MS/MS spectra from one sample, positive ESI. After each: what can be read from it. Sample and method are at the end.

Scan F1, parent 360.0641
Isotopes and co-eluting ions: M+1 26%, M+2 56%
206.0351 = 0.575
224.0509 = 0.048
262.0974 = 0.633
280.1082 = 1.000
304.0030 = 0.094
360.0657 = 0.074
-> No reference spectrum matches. Ranked ion formulas (unconfirmed): C16H14N3O5S+ (score 0.10, explains 89%). Losses from the precursor: SO3 to 280.1082. Observed at 6.5 min. Energy setting: 32.

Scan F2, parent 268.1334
58.0656 = 0.140 (C3H8N+)
81.0703 = 0.081 (C6H9+)
84.0813 = 0.170 (C5H10N+)
112.1126 = 0.235
129.1382 = 0.125
148.0757 = 0.136 (C9H10NO+)
223.9119 = 0.090
268.1340 = 1.000 (precursor)
-> Ion formula probably C17H18NO2+. Confidence 0.62. The spectrum may be mixed. Observed at 6.5 min. Energy setting: 32.

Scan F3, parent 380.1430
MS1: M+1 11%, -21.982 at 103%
249.0515 = 0.110
267.0595 = 0.645 (C9H12N2NaO6+)
380.1426 = 1.000 (precursor)
-> C15H23N3NaO7+; most likely C15H23N3O7 as [M+Na]+. No structure assigned. Confidence 0.98. Observed at 6.5 min. Energy setting: 32.
Candidates for C15H23N3O7 [M+Na]+, with the chance of each: CCC(C)C(NC(=O)C(CC(=O)O)NC(=O)C1CCC(=O)N1)C(=O)O (in silico) (10%); CC(C)CC(NC(=O)C(CC(=O)O)NC(=O)C1CCC(=O)N1)C(=O)O (in silico) (8%); none of these (82%)

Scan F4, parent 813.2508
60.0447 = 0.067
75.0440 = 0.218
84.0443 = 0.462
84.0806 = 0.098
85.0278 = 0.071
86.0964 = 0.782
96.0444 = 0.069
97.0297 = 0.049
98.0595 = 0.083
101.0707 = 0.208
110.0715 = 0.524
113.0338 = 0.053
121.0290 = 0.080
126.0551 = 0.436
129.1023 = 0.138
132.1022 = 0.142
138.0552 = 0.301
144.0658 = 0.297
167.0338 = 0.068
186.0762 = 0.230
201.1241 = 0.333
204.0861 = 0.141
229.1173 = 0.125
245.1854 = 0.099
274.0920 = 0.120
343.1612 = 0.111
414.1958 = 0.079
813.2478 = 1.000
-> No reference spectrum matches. No formula scored well. Small ions: 144.0658 C6H10NO3+, 138.0552 C7H8NO2+, 132.1022 C6H14NO2+, 129.1023 C6H13N2O+, 126.0551 C6H8NO2+, 110.0715 C5H8N3+, 101.0707 C4H9N2O+, 96.0444 C5H6NO+, 86.0964 C5H12N+, 84.0806 C5H10N+, 84.0443 C4H6NO+, 75.0440 C3H7O2+, 60.0447 C2H6NO+. The spectrum may be mixed. Observed at 6.5 min. Energy setting: 32.

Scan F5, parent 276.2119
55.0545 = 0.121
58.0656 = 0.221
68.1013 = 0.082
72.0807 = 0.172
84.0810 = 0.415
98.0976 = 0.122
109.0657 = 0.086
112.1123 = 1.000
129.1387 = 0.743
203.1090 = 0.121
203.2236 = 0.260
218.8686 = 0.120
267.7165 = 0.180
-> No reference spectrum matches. No formula scored well. Small ions: 129.1387 C7H17N2+, 112.1123 C7H14N+, 84.0810 C5H10N+, 72.0807 C4H10N+, 58.0656 C3H8N+, 55.0545 C4H7+. Observed at 6.5 min. Energy setting: 32.

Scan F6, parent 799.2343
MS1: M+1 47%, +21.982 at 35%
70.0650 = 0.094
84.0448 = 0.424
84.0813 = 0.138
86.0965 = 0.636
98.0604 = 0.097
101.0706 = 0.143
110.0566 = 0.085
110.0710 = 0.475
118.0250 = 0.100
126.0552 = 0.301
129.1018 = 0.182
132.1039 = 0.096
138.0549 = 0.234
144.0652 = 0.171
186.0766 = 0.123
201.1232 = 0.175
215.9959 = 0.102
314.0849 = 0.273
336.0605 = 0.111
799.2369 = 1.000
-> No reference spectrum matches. No formula scored well. Small ions: 144.0652 C6H10NO3+, 138.0549 C7H8NO2+, 126.0552 C6H8NO2+, 110.0710 C5H8N3+, 101.0706 C4H9N2O+, 98.0604 C5H8NO+, 86.0965 C5H12N+, 84.0813 C5H10N+, 84.0448 C4H6NO+, 70.0650 C4H8N+. Observed at 6.5 min. Energy setting: 32.

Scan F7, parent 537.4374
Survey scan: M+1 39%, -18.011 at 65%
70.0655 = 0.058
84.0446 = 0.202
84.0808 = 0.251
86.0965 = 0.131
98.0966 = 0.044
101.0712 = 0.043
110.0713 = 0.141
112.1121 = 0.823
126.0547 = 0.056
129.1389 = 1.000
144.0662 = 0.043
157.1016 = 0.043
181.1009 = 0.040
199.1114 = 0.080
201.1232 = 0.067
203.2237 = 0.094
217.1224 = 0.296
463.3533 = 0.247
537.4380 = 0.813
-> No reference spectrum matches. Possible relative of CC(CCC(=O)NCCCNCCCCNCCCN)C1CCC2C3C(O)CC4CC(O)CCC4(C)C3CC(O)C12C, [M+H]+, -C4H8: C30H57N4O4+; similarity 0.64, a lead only. Ranked ion formulas (unconfirmed): C30H57N4O4+ (score 0.26, explains 97%). Small ions: 129.1389 C7H17N2+, 126.0547 C6H8NO2+, 112.1121 C7H14N+, 110.0713 C5H8N3+, 86.0965 C5H12N+, 84.0808 C5H10N+, 84.0446 C4H6NO+, 70.0655 C4H8N+. Observed at 6.6 min. Energy setting: 32.

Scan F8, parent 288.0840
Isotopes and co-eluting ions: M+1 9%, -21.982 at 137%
99.0434 = 0.048 (C5H7O2+)
112.1123 = 0.042
124.0372 = 0.025 (C4H7NNaO2+)
152.0330 = 0.021
159.0414 = 0.027 (C8H8NaO2+)
160.8808 = 0.019
170.0432 = 0.025 (C5H9NNaO4+)
288.0843 = 1.000 (precursor)
-> [M+Na]+ of C13H15NO5, probably N-Phenylacetylglutamic acid, O=C(O)CCC(NC(=O)Cc1ccccc1)C(=O)O. Likely class: Carboxylic acids and derivatives. Another ion of the same compound would help confirm this. Confidence 0.80. Observed at 6.6 min. Energy setting: 32.

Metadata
Source: Homo sapiens
Instrument: Thermo Q Exactive HF-X Orbitrap
Preparation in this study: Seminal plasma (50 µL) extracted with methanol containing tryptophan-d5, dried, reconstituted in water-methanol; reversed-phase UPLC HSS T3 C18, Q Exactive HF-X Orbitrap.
Sample metadata: birth outcome: Not-live birth; clinical group: low semen quality; material: seminal plasma; seminal quality: LSQ
Dataset: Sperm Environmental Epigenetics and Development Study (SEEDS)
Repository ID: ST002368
